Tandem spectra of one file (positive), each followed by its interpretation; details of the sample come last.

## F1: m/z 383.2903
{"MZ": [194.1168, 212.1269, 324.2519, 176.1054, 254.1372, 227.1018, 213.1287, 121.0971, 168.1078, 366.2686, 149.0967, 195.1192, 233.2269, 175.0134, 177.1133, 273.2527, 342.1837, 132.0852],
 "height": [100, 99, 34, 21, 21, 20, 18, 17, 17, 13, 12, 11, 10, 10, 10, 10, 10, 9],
 "ann": ["C11H16NO2+", "C11H18NO3+", "C19H34NO3+ (C2H5NO lost)", "C11H14NO+", "C13H20NO4+", "C10H15N2O4+", "", "C4H13N2O2+", "", "", "C10H13O+", "", "C17H29+", "", "", "C15H33N2O2+", "", ""]}
Best ion formula, uncertain: C21H39N2O4+. Retention 6.9 min.

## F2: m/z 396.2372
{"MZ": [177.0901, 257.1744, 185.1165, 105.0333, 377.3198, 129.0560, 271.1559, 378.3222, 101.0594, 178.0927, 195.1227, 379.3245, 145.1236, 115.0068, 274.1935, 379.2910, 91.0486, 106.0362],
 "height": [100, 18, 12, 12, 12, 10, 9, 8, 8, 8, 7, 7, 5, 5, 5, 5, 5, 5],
 "ann": ["C11H13O2+", "C14H25O4+", "C10H17O3+", "C7H5O+", "", "", "", "", "C5H9O2+", "", "C8H19O5+", "", "", "", "", "", "", ""]}
Best ion formula, uncertain: C21H34NO6+. Retention 6.5 min.

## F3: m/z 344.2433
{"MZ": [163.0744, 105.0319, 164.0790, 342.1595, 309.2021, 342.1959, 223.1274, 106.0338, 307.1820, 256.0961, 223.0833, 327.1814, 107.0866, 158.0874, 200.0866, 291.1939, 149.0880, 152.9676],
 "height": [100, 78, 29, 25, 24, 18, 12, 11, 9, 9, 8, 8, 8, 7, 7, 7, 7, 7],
 "ann": ["C10H11O2+", "C7H5O+", "", "", "C18H29O4+ (H2O + NH3 lost)", "", "", "", "", "", "", "", "C8H11+", "", "", "C18H27O3+ (2 H2O + NH3 lost)", "", ""]}
Best ion formula, uncertain: C18H34NO5+. This scan alone may not settle the call. Retention 4.0 min.

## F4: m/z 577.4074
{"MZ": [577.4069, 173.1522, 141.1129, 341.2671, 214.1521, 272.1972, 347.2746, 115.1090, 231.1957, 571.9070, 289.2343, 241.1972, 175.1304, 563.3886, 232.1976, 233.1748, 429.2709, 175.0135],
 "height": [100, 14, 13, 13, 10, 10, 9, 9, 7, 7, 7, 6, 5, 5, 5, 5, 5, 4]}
Ion formula C32H58NaO7+; adduct and structure open. Another ion of the same compound would help confirm this. Retention 8.7 min.

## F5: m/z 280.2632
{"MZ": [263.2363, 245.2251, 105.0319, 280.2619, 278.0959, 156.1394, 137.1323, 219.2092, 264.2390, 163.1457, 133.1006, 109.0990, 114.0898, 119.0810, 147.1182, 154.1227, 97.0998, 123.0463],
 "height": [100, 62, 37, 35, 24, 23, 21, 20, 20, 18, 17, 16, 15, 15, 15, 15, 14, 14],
 "ann": ["C18H31O+ (NH3 lost)", "C18H29+ (H2O + NH3 lost)", "", "precursor", "", "", "C10H17+", "C16H27+ (C2H7NO lost)", "", "C12H19+", "C10H13+", "C8H13+", "C6H12NO+", "", "", "C9H16NO+", "C7H13+", ""]}
A weak lead: FA 18:2 amide, C18H33NO, [M+H]+. Retention 6.8 min.

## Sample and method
Sample origin: Homo sapiens
Acquired on: maXis
Study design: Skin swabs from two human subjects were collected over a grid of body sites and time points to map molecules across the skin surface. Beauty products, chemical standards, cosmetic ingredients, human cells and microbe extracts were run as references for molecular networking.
Material: skin swab
Project: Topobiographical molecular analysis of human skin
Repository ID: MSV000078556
